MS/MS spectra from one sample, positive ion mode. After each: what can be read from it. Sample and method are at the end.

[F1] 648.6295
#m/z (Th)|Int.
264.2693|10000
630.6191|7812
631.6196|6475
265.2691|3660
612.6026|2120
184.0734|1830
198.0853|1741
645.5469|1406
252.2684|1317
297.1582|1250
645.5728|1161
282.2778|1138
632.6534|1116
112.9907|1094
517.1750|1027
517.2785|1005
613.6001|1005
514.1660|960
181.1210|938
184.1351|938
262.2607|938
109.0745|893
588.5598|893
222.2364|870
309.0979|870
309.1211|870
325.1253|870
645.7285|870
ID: Likely formula C42H81NO3 ([M+H]+, ion C42H82NO3+). Observed at 12.9 min.

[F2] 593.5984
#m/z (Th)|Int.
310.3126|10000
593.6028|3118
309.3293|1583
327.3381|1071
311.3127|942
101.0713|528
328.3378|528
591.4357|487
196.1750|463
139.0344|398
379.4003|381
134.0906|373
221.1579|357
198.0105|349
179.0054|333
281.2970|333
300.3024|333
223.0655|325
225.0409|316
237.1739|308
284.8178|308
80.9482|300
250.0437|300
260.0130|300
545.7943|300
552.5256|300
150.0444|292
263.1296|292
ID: Likely formula C38H76N2O2 ([M+H]+, ion C38H77N2O2+). A better scan would help confirm this. Observed at 13.0 min.
Ranked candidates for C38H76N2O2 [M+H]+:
- CCCCCCCCCCCCCCCCCC(=O)NCCNC(=O)CCCCCCCCCCCCCCCCC, p=0.35
- CC(C)CCCCCCCCCCCCCCC(=O)NCCNC(=O)CCCCCCCCCCCCCCC(C)C, p=0.07
- other, p=0.58
Peaks:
- m/z 101.0713 C4H9N2O+
- m/z 309.3293 C20H41N2+
- m/z 310.3126 C20H40NO+
- m/z 327.3381 C20H43N2O+
- m/z 593.6028 C38H77N2O2+ precursor

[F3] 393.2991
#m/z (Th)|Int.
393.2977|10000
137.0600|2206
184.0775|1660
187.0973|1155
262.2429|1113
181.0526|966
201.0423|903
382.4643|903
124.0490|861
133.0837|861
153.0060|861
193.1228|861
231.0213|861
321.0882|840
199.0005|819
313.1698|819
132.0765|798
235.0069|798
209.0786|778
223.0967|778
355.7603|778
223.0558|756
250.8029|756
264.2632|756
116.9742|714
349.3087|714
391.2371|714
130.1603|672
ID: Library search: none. No formula scored well. Observed at 12.8 min.

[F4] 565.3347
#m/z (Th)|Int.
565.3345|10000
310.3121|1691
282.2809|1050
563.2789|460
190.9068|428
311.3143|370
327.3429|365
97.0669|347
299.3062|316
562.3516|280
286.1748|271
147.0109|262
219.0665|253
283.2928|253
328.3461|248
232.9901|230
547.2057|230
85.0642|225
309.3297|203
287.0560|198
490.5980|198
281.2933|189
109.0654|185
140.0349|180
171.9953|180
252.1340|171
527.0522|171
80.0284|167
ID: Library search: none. No formula scored well. Observed at 12.9 min.

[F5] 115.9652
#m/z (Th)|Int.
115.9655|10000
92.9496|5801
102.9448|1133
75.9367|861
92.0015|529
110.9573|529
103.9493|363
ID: Reads as inorganic or metal-containing ion. Observed at 13.0 min.

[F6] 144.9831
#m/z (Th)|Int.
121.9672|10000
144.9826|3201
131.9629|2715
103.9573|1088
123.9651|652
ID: Reads as inorganic or metal-containing ion. A better scan would help confirm this. Observed at 13.0 min.

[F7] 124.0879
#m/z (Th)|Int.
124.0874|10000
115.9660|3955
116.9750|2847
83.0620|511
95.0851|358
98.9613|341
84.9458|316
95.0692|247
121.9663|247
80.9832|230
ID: Best ion formula, uncertain: C6H10N3+. Observed at 12.8 min.

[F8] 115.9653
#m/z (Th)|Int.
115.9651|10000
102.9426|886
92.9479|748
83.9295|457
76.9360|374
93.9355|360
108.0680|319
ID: Reads as inorganic or metal-containing ion. Observed at 13.0 min.

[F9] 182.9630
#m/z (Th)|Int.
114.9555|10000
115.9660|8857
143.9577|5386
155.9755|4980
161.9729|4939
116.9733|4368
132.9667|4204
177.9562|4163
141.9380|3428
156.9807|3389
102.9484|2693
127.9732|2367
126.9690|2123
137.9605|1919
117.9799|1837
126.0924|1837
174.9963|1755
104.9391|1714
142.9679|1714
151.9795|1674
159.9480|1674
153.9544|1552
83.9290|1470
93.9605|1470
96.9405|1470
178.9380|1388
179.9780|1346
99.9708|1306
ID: Reads as inorganic or metal-containing ion. Observed at 13.0 min.

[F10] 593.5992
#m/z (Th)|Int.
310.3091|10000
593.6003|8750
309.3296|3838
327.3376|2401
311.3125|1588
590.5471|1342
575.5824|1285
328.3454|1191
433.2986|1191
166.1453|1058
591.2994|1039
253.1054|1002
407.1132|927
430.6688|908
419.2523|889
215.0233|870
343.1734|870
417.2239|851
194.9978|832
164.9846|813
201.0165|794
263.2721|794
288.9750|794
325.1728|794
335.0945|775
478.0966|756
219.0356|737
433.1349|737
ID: Best ion formula, uncertain: C38H77N2O2+. Observed at 12.9 min.

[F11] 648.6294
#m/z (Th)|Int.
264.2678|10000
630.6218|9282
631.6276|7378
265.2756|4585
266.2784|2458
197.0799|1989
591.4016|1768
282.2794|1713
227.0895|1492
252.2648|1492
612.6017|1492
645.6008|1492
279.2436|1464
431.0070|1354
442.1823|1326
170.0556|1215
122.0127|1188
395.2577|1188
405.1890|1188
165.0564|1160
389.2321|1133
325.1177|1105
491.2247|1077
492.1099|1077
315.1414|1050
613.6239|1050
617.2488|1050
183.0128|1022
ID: Ion formula C42H82NO3+; adduct and structure open. Observed at 12.9 min.

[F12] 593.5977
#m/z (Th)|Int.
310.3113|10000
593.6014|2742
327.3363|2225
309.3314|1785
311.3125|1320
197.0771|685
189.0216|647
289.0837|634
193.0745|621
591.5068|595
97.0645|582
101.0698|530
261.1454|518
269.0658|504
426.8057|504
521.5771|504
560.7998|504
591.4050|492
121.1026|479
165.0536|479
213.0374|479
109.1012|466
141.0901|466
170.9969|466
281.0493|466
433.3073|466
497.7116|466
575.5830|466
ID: Likely formula C38H76N2O2 ([M+H]+, ion C38H77N2O2+). Likely class: Fatty Acyls. Observed at 12.9 min.
Ranked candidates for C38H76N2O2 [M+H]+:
- CCCCCCCCCCCCCCCCCC(=O)NCCNC(=O)CCCCCCCCCCCCCCCCC, p=0.47
- CC(C)CCCCCCCCCCCCCCC(=O)NCCNC(=O)CCCCCCCCCCCCCCC(C)C, p=0.12
- other, p=0.41
Peaks:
- m/z 97.0645 C6H9O+
- m/z 109.1012 C8H13+
- m/z 121.1026 C9H13+
- m/z 310.3113 C20H40NO+
- m/z 521.5771 C35H73N2+ (C3H4O2 lost)
- m/z 593.6014 C38H77N2O2+ precursor

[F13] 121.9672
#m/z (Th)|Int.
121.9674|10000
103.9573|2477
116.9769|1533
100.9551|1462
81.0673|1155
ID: Reads as inorganic or metal-containing ion. Observed at 12.8 min.

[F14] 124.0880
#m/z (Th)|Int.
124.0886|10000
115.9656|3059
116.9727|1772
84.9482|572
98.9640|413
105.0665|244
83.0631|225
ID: Best ion formula, uncertain: C6H10N3+. Observed at 12.9 min.

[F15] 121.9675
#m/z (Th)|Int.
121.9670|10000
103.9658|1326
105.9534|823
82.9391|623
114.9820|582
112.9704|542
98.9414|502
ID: Reads as inorganic or metal-containing ion. Observed at 12.9 min.

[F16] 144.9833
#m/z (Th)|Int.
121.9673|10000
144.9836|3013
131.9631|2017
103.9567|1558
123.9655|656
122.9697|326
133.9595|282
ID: Best ion formula, uncertain: C5H2N2NaS+. The call may need more than this one scan. Much of the strong signal is not assigned to this ion. Observed at 13.0 min.

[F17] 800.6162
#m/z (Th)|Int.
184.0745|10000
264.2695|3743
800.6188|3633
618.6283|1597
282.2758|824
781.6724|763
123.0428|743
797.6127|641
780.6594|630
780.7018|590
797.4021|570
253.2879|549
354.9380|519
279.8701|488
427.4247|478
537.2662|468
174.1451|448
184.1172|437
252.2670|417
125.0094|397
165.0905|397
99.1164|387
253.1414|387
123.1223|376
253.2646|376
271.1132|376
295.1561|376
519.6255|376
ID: Best ion formula, uncertain: C45H87NO8P+. Observed at 12.8 min.
Peaks:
- m/z 184.0745 C5H15NO4P+
- m/z 264.2695 C18H34N+
- m/z 800.6188 C45H87NO8P+ precursor

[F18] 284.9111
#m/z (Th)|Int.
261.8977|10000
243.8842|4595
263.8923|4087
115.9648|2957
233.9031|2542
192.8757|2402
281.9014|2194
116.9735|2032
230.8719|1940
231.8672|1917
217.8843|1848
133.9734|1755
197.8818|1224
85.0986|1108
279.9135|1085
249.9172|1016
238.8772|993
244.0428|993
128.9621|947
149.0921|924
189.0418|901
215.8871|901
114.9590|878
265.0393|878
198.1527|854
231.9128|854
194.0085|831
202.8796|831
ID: Reads as inorganic or metal-containing ion. Observed at 12.8 min.

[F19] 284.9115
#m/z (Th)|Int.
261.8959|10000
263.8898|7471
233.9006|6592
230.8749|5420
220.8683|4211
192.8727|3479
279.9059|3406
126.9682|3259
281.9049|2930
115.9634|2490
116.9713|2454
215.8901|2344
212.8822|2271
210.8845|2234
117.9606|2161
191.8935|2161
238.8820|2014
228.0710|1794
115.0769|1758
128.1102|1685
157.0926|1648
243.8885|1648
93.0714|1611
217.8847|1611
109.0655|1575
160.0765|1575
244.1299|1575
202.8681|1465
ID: Reads as inorganic or metal-containing ion. Observed at 12.9 min.

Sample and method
Species: Mus musculus
Mass spectrometer: maXis 4G
Sample metadata: setting: specific-pathogen-free; dose: 10x dilution; material: peripheral blood plasma; extract: methanol
Title: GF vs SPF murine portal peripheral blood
